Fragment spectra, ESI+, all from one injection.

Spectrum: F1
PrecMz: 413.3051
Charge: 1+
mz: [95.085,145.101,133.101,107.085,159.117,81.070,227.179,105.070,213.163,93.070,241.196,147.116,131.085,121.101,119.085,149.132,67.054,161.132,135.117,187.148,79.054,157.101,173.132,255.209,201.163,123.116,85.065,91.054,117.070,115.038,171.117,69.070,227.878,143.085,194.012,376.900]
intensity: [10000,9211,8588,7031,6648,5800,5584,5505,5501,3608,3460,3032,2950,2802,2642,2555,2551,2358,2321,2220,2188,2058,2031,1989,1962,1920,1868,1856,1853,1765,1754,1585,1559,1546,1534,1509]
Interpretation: Formula candidates: C27H41O3+, score 0.65. Assuming C27H41O3+: assigned ions: 145.101 C11H13+, 133.101 C10H13+, 107.085 C8H11+, 95.085 C7H11+. Eluted at 4.4 min.

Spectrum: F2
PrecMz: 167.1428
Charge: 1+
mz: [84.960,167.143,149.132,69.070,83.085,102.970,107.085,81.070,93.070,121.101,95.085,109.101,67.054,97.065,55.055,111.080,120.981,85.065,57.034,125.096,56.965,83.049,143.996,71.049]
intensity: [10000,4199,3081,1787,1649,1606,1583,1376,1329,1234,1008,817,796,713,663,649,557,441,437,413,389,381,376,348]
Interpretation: Assigned ions: 149.132 C11H17+, 69.070 C5H9+. Ion formula C11H19O+; adduct and structure open. (p = 1.00). Eluted at 4.4 min.

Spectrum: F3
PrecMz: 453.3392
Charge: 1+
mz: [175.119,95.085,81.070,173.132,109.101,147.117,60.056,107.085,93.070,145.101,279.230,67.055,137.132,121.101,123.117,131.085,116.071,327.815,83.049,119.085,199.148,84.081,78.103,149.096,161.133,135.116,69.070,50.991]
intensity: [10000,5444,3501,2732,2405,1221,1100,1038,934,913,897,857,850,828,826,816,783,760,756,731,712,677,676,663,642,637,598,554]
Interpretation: Small ions: 173.132 C13H17+, 95.085 C7H11+, 81.070 C6H9+. Eluted at 4.4 min.

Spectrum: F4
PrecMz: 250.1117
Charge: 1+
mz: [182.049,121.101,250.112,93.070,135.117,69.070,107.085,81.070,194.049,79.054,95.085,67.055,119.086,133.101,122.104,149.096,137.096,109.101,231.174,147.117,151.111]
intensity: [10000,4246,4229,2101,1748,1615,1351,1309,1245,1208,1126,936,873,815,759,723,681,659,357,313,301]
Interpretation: Fragments: 182.049 C6H8N5S+, 107.085 C8H11+, 93.070 C7H9+, 69.070 C5H9+. [M+H]+ of C11H15N5S; a weak lead is N-(3-methylbut-2-enyl)-2-methylsulfanyl-7H-purin-6-amine, CSc1nc(NCC=C(C)C)c2[nH]cnc2n1 or something close to it. (p = 0.50). Eluted at 4.4 min.
Chance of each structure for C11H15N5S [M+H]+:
- N-(3-methylbut-2-enyl)-2-methylsulfanyl-7H-purin-6-amine, CSc1nc(NCC=C(C)C)c2[nH]cnc2n1, p=0.41
- not listed, p=0.59

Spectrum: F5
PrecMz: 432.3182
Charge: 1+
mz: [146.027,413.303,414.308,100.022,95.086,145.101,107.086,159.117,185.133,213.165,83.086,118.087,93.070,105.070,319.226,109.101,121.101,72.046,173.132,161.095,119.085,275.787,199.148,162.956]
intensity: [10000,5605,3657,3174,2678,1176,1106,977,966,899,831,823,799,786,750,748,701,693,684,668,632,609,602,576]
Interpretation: Ion formula C27H43O4+; adduct and structure open. What was isolated is the M+1 isotope of that ion. Eluted at 4.4 min.

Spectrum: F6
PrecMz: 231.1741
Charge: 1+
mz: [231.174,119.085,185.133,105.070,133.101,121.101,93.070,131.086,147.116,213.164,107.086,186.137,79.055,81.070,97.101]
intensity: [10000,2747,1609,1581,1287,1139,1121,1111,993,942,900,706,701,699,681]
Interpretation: Fragment formulas: 185.133 C14H17+, 119.085 C9H11+, 105.070 C8H9+. Tentatively the lipid FA 16:4 (C16H24O2, [M+H-H2O]+). (p = 0.58). Eluted at 4.5 min.

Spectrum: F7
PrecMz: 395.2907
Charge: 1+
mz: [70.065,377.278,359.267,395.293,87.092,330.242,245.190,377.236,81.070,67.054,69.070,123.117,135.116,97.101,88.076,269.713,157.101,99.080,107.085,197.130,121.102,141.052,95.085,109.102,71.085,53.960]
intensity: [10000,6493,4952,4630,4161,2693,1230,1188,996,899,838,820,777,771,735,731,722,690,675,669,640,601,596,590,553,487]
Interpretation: Fragment formulas: 377.278 C22H37N2O3+, 70.065 C4H8N+. C22H39N2O4+; most likely C22H38N2O4 as [M+H]+. No structure assigned. (p = 0.81). Eluted at 4.5 min.

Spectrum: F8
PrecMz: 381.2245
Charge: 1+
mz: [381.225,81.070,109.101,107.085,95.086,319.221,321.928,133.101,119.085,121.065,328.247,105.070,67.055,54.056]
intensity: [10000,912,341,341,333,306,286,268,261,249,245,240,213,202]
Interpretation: Formula candidates: C21H33O6+, score 0.13. Small ions: 109.101 C8H13+, 107.085 C8H11+, 81.070 C6H9+. Eluted at 4.5 min.

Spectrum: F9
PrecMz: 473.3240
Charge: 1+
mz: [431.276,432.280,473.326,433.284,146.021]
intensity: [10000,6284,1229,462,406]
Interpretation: Tentative composition C27H46NaO5+. (p = 0.54). Eluted at 4.5 min.
Chance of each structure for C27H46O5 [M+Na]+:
- CC(C)OC(=O)CCC(C)C1CCC2C3C(O)C(O)C4CC(O)CCC4(C)C3CCC12C, p=0.30
- CCCOC(=O)CCC(C)C1CCC2C3C(O)CC4CC(O)CCC4(C)C3CC(O)C12C, p=0.04
- CC(C)OC1CC2CC(O)CCC2(C)C2CC(O)C3(C)C(C(C)CCC(=O)O)CCC3C12, p=0.03
- CC(C)OC(=O)CCC(C)C1CCC2C3C(O)CC4CC(O)CCC4(C)C3CC(O)C12C, p=0.03
- not listed, p=0.60

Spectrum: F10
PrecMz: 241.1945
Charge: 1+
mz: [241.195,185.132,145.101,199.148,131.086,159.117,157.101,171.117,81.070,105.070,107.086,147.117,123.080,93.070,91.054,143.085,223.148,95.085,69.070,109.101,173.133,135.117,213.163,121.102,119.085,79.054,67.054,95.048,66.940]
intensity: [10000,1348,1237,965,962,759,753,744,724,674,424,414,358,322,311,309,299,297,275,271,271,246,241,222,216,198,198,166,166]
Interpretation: Assigned ions: 199.148 C15H19+, 185.132 C14H17+, 159.117 C12H15+, 157.101 C12H13+, 145.101 C11H13+, 131.086 C10H11+. C18H25+; most likely C18H28O2 as [M+H-2H2O]+. No structure assigned. (p = 0.80). Eluted at 4.5 min.
Chance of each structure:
- 19 norandrosterone, CC12CCC3C4CCC(O)CC4CCC3C1CCC2=O as [M+H-2H2O]+, p=0.26
- CC1=C2CCC3C4=C(CCC3C2CC1)CC(O)CC4 as [M+H-H2O]+, p=0.08
- CC12CCC3C4=C(CCCC4)CCC3C1CCC2=O as [M+H-H2O]+, p=0.03
- not listed, p=0.63

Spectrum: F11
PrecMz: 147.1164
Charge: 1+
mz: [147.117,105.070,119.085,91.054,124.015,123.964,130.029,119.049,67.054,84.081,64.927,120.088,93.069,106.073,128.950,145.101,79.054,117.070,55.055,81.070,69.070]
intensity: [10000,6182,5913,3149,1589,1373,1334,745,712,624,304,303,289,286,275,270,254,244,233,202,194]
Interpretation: Neutral losses: C2H4 to 119.085, C3H6 to 105.070, C4H8 to 91.054. Small ions: 119.085 C9H11+, 105.070 C8H9+, 91.054 C7H7+. Often a marker: 91.054 (benzyl or tropylium); isomers are possible. Eluted at 4.5 min.

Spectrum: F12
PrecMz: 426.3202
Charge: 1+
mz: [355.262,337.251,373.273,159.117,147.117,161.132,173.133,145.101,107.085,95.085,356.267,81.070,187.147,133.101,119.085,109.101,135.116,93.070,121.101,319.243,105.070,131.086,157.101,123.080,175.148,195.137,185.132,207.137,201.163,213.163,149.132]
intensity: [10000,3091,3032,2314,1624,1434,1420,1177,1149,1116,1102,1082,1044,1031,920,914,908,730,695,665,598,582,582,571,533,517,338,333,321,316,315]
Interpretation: Main product ions: 373.273 C24H37O3+, 355.262 C24H35O2+, 337.251 C24H33O+. [M+NH4]+ of C24H40O5, probably Muricholic acid, CC(CCC(=O)O)C1CCC2C3C(O)C(O)C4CC(O)CCC4(C)C3CCC12C. Class: Steroids and steroid derivatives. (p = 0.73). Eluted at 4.5 min.
Chance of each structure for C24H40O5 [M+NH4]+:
- Muricholic acid, CC(CCC(=O)O)C1CCC2C3C(O)C(O)C4CC(O)CCC4(C)C3CCC12C, p=0.73
- CC(CCC(=O)O)C1CCC2C3C(O)CC4CC(O)CCC4(C)C3C(O)CC12C, p=0.05
- not listed, p=0.22

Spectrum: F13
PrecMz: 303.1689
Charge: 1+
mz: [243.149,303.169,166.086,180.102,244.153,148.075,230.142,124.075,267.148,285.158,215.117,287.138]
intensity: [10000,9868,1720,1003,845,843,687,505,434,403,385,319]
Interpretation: Peaks explained: 243.149 C15H19N2O+, 180.102 C10H14NO2+, 166.086 C9H12NO2+, 148.075 C9H10NO+. [M+H]+ of C17H22N2O3; a weak lead is CCC1=C(C)C(=O)NC1=Cc1[nH]c(C)c(CCC(=O)O)c1C or something close to it. Class: Tetrapyrroles and derivatives. (p = 0.52). Eluted at 4.5 min.
Chance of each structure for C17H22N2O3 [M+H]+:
- CCC1=C(C)C(=O)NC1=Cc1[nH]c(C)c(CCC(=O)O)c1C, p=0.29
- CCC1=C(CC)C(=Cc2[nH]cc(CCC(=O)O)c2C)NC1=O, p=0.05
- CCC1=C(C)C(=O)NC1=Cc1cc(C)c(CCCC(=O)O)[nH]1, p=0.04
- not listed, p=0.62

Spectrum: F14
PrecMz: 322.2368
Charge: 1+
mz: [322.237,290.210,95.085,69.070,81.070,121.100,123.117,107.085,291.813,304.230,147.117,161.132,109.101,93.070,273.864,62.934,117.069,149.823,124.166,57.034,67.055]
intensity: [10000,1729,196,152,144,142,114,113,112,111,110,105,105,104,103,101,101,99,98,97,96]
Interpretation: Assigned ions: 290.210 C18H28NO2+, 95.085 C7H11+, 81.070 C6H9+, 69.070 C5H9+. C19H32NO3+; most likely C19H31NO3 as [M+H]+. No structure assigned. (p = 0.74). Eluted at 4.6 min.

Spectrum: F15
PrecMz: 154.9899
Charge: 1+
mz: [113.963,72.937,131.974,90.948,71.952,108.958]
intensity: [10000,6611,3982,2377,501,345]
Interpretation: Likely inorganic or metal-containing ion. (p = 0.80). Eluted at 4.6 min.

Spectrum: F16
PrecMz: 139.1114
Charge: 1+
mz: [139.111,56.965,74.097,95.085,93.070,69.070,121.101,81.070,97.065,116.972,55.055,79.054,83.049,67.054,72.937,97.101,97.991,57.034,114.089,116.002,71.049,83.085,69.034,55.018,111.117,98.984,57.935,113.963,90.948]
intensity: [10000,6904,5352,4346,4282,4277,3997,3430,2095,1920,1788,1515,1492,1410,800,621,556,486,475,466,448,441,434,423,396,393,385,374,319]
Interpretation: Fragment formulas: 95.085 C7H11+, 93.070 C7H9+, 69.070 C5H9+. Ion formula C9H15O+; adduct and structure open. (p = 1.00). Eluted at 4.6 min.
Chance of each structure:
- Trans,cis-2,6-Nonadienal, CCC=CCCC=CC=O as [M+H]+, p=0.05
- 4-Hydroxynonenal, CCCCCC(O)C=CC=O as [M+H-H2O]+, p=0.05
- 2-prop-2-enylcyclohexan-1-one, C=CCC1CCCCC1=O as [M+H]+, p=0.03
- not listed, p=0.87

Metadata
Sample origin: Mus musculus
MS platform: Q Exactive
Material: stool
Time: post stress
Extract: methanol-water (1:1)
Strain: C57BL/6N
Sleep: ad libitum
Treatment: BBS (control)
Latitude and longitude as deposited: 42.06 N, 87.67 W
Method: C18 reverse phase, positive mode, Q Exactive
Data set: ONR Primary - Stool
